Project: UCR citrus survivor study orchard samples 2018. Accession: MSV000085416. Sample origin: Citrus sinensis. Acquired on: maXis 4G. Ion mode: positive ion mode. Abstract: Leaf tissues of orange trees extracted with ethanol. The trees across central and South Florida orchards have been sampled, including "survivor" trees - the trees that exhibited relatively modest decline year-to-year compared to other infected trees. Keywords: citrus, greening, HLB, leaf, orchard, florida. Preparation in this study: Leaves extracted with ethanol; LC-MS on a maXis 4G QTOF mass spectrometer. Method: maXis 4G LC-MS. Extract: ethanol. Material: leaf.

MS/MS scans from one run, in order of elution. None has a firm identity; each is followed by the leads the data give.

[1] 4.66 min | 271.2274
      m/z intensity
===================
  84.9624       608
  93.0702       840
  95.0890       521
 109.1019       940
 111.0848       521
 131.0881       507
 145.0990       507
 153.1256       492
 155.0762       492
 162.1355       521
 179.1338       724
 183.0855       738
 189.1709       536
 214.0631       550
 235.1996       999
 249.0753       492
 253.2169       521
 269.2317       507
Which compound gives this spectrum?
Tentative composition C16H31O3+.

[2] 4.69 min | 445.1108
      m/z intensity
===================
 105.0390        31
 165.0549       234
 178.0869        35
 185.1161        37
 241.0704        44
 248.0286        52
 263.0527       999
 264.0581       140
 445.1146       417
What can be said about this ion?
Tentative composition C20H22NaO10+. (p = 0.57).
Annotated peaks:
  m/z 165.0549 C9H9O3+
  m/z 241.0704 C11H13O6+
  m/z 263.0527 C11H12NaO6+
  m/z 445.1146 C20H22NaO10+ (precursor)

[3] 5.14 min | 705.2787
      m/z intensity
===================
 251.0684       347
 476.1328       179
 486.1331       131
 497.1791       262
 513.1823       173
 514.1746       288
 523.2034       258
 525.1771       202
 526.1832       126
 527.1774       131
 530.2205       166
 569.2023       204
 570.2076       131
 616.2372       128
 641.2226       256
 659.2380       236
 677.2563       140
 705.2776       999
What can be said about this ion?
Losses from the precursor: C2H6O to 659.2380.
